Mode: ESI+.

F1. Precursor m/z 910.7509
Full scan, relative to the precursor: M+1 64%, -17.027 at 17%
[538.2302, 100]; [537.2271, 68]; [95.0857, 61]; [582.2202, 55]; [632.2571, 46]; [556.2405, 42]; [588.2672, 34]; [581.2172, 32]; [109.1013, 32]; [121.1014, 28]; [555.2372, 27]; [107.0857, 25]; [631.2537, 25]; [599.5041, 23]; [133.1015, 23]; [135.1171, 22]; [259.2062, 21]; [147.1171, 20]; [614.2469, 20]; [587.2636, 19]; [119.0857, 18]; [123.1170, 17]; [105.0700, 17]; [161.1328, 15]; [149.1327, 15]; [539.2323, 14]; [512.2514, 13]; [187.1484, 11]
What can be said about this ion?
Ion formula C57H100NO7+; adduct and structure open. Much of the strong signal is not assigned to this ion. Retention time: 7.4 min. CE 30.

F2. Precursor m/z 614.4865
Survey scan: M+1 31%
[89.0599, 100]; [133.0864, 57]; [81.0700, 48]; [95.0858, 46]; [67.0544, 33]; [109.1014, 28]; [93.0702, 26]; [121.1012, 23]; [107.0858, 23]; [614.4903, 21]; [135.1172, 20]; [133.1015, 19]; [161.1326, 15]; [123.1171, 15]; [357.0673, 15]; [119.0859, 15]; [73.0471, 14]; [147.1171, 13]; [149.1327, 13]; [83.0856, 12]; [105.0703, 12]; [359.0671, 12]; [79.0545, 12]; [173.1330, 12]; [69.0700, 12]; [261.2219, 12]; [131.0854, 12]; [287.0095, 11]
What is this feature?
Ion formula probably C39H65O5+. Retention time: 7.5 min. CE 30.

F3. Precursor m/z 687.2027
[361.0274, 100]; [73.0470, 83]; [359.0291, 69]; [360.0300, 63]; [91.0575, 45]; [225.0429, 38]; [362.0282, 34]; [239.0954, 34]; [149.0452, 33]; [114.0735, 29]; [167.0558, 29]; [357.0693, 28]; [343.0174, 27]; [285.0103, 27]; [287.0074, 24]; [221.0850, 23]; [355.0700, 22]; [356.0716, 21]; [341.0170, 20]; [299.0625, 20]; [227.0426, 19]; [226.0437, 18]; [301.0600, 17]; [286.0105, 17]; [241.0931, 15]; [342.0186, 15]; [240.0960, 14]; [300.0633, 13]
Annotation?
Likely siloxane background ion. The spectrum may be mixed. Retention time: 7.5 min. CE 30.

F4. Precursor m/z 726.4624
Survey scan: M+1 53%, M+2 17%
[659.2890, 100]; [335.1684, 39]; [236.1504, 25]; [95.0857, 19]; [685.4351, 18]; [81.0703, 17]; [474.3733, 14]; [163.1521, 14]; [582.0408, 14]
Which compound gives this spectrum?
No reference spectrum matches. No confident formula. Fragments with one fitting formula: 95.0857 C7H11+, 81.0703 C6H9+. Retention time: 7.4 min. CE 30.

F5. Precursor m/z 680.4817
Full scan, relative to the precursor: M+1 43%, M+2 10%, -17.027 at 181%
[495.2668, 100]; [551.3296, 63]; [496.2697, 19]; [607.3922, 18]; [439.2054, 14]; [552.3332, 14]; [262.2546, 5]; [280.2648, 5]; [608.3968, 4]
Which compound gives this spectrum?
[M+NH4]+ of C42H63O4P; a weak lead is Tris(2,4-di-tert-butylphenyl)phosphate, CC(C)(C)c1ccc(OP(=O)(Oc2ccc(C(C)(C)C)cc2C(C)(C)C)Oc2ccc(C(C)(C)C)cc2C(C)(C)C)c(C(C)(C)C)c1 or something close to it. Retention time: 7.5 min. CE 30.
Structure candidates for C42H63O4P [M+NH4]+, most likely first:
- Tris(2,4-di-tert-butylphenyl)phosphate, CC(C)(C)c1ccc(OP(=O)(Oc2ccc(C(C)(C)C)cc2C(C)(C)C)Oc2ccc(C(C)(C)C)cc2C(C)(C)C)c(C(C)(C)C)c1: 43%
- tris(3,5-ditert-butylphenyl) phosphate, CC(C)(C)c1cc(OP(=O)(Oc2cc(C(C)(C)C)cc(C(C)(C)C)c2)Oc2cc(C(C)(C)C)cc(C(C)(C)C)c2)cc(C(C)(C)C)c1: 5%
- none of these: 52%
Assigned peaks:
- 280.2648 C18H34NO+
- 439.2054 C26H32O4P+
- 495.2668 C30H40O4P+
- 551.3296 C34H48O4P+
- 607.3922 C38H56O4P+

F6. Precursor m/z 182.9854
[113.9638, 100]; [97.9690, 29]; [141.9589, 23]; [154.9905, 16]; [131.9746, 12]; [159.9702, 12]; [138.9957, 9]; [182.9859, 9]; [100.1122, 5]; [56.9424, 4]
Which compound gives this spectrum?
Likely inorganic or metal-containing ion. Retention time: 7.4 min. CE 30.

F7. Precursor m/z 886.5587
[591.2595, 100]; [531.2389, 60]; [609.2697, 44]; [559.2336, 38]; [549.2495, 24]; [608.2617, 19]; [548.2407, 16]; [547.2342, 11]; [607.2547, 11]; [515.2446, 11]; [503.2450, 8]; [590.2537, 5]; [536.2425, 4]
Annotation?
[M+H]+ of C55H72N4O6; a weak lead is Pheophytin-b, C=Cc1c(C)c2cc3nc(c4c5[nH]c(cc6nc(cc1[nH]2)C(C=O)=C6CC)c(C)c5C(=O)C4C(=O)OC)C(CCC(=O)OCC=C(C)CCCC(C)CCCC(C)CCCC(C)C)C3C or something close to it. Class: Tetrapyrroles and derivatives. The selected precursor is its M+1 isotope peak. Retention time: 7.4 min. CE 30.

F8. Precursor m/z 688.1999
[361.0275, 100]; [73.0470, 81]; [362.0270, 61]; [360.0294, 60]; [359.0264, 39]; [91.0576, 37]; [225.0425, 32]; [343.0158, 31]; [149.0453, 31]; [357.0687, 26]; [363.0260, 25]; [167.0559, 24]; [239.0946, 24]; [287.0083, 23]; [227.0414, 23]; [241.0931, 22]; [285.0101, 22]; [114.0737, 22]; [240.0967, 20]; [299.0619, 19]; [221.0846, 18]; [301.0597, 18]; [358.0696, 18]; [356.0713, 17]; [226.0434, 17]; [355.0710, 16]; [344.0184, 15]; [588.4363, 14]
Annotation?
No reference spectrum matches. No confident formula. The spectrum may be mixed. Retention time: 7.4 min. CE 30.

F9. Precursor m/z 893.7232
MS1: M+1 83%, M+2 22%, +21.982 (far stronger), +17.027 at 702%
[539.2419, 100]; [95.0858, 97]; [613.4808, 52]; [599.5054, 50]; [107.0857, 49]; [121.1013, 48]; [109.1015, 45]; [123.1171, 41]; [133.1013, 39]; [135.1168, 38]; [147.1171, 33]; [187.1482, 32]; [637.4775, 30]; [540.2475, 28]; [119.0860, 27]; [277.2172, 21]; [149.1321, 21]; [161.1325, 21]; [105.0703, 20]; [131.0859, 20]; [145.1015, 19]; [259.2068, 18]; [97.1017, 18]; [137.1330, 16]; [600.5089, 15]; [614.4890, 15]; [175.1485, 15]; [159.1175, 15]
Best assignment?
Ion formula probably C57H97O7+. This ion alone may not settle the call. Retention time: 7.5 min. CE 30.
Assigned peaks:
- 95.0858 C7H11+
- 97.1017 C7H13+
- 105.0703 C8H9+
- 107.0857 C8H11+
- 109.1015 C8H13+
- 119.0860 C9H11+
- 121.1013 C9H13+
- 123.1171 C9H15+
- 131.0859 C10H11+
- 133.1013 C10H13+
- 135.1168 C10H15+
- 137.1330 C10H17+
- 145.1015 C11H13+
- 147.1171 C11H15+
- 149.1321 C11H17+
- 159.1175 C12H15+
- 161.1325 C12H17+
- 175.1485 C13H19+
- 187.1482 C14H19+
- 259.2068 C18H27O+
- 277.2172 C18H29O2+
- 599.5054 C39H67O4+

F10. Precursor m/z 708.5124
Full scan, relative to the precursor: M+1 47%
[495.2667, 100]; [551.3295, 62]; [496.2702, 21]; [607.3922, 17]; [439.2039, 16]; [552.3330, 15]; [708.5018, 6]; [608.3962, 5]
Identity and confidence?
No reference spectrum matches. Formula candidates: C44H71NO4P+ 0.30. Retention time: 7.5 min. CE 30.

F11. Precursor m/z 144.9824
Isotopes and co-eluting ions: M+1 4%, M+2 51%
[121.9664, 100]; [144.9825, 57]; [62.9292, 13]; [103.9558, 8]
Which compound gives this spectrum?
Likely inorganic or metal-containing ion. Retention time: 7.4 min. CE 30.

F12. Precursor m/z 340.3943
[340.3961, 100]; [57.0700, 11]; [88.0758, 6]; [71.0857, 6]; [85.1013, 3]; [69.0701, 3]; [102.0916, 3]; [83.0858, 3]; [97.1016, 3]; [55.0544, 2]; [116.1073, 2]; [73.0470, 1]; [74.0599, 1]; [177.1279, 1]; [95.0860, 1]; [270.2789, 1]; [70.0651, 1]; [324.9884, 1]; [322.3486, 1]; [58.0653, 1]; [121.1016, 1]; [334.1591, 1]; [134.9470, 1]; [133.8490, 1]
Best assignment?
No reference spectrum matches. No confident formula. Fragments with one fitting formula: 121.1016 C9H13+, 116.1073 C6H14NO+, 102.0916 C5H12NO+, 97.1016 C7H13+, 95.0860 C7H11+, 88.0758 C4H10NO+, 85.1013 C6H13+, 83.0858 C6H11+, 74.0599 C3H8NO+, 71.0857 C5H11+, 70.0651 C4H8N+, 69.0701 C5H9+, 58.0653 C3H8N+, 57.0700 C4H9+, 55.0544 C4H7+. The spectrum may be mixed. Retention time: 7.5 min. CE 30.

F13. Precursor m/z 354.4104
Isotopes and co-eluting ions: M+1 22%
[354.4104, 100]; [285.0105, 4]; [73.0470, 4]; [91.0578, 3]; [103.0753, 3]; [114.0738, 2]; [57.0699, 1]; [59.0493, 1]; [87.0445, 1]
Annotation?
Likely siloxane background ion. Retention time: 7.5 min. CE 30.

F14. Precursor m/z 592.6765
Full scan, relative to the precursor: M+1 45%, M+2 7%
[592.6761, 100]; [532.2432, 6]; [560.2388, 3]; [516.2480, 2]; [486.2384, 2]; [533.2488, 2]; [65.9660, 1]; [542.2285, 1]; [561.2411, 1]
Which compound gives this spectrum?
Likely siloxane background ion. A better scan would help confirm this. Retention time: 7.4 min. CE 30.

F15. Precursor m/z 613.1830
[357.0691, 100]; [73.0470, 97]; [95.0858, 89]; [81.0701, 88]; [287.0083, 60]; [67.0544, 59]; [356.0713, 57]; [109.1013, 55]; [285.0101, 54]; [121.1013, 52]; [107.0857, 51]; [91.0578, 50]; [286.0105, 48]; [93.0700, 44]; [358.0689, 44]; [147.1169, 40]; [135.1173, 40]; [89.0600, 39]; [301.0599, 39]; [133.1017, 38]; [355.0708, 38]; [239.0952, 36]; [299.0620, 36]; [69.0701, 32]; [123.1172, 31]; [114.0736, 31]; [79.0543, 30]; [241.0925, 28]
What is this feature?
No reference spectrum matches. No confident formula. Fragments with one fitting formula: 147.1169 C11H15+, 135.1173 C10H15+, 133.1017 C10H13+, 123.1172 C9H15+, 121.1013 C9H13+, 109.1013 C8H13+, 107.0857 C8H11+, 95.0858 C7H11+, 93.0700 C7H9+, 89.0600 C4H9O2+, 81.0701 C6H9+, 79.0543 C6H7+, 69.0701 C5H9+, 67.0544 C5H7+. Often a marker: 89.0600 (polyethylene glycol unit); isomers are possible. The spectrum may be mixed. Retention time: 7.5 min. CE 30.

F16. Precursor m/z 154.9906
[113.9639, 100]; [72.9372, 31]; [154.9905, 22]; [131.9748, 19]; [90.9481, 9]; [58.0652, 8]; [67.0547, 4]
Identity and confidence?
Likely inorganic or metal-containing ion. Retention time: 7.5 min. CE 30.

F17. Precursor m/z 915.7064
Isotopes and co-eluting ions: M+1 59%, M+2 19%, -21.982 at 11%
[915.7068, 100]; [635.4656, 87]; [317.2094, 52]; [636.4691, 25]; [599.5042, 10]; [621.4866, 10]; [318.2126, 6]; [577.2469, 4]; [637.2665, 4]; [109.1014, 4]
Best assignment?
Ion formula probably C57H96NaO7+. Retention time: 7.5 min. CE 30.
Assigned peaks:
- 109.1014 C8H13+
- 317.2094 C18H30NaO3+
- 915.7068 C57H96NaO7+ (precursor)

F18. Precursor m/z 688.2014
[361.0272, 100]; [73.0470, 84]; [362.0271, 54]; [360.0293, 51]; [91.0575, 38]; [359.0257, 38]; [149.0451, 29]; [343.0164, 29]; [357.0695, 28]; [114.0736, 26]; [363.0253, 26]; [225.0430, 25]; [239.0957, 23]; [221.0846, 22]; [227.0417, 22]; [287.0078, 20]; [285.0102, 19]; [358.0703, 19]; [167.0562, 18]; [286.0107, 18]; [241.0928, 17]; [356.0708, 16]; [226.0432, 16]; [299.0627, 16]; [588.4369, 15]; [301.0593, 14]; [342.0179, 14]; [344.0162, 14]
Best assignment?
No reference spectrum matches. No confident formula. Fragments with one fitting formula: 149.0451 C5H9O5+. The spectrum may be mixed. Retention time: 7.4 min. CE 30.

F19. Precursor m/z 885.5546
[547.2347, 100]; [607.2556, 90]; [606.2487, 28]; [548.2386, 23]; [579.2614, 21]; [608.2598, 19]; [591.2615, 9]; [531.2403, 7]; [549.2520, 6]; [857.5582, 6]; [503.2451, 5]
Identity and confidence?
Likely formula C55H72N4O6 ([M+H]+, ion C55H73N4O6+). Class: Tetrapyrroles and derivatives. Retention time: 7.5 min. CE 30.
Structure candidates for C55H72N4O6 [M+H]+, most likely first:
- C=CC1=C(C)C2=NC1=CC1=NC(=C(CC)C1=CO)C=c1[nH]c3c(c1C)C(=O)C(C(=O)OC)C=3C1=NC(=C2)C(C)C1CCC(=O)OCC=C(C)CCCC(C)CCCC(C)CCCC(C)C: 30%
- C=CC1=C(C)C2=NC1=CC1=NC(=CC3=NC4=C(C5=NC(=C2)C(C)C5CCC(=O)OCC=C(C)CCCC(C)CCCC(C)CCCC(C)C)C(O)(C(=O)OC)C(=O)C4=C3C)C(CC)=C1C: 7%
- C=CC1=C2C=C3N=C(C=c4[nH]c5c(c4C)C(=O)C(C(=O)OC)C=5C4=NC(=CC(=N2)C1=CO)C(C)C4CCC(=O)OCC=C(C)CCCC(C)CCCC(C)CCCC(C)C)C(CC)=C3C: 4%
- none of these: 59%
Assigned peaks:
- 531.2403 C33H31N4O3+
- 547.2347 C33H31N4O4+
- 579.2614 C34H35N4O5+
- 591.2615 C35H35N4O5+
- 606.2487 C35H34N4O6+•
- 607.2556 C35H35N4O6+
- 857.5582 C54H73N4O5+

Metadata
Organism or sample type: Thermus thermophilus
Mass spectrometer: Thermo Orbitrap Exploris 120
Strain: isolate AR1
Treatment: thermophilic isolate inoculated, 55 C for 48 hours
Group: thermophile
Method: positive ion mode
Material: sterilized milk culture
This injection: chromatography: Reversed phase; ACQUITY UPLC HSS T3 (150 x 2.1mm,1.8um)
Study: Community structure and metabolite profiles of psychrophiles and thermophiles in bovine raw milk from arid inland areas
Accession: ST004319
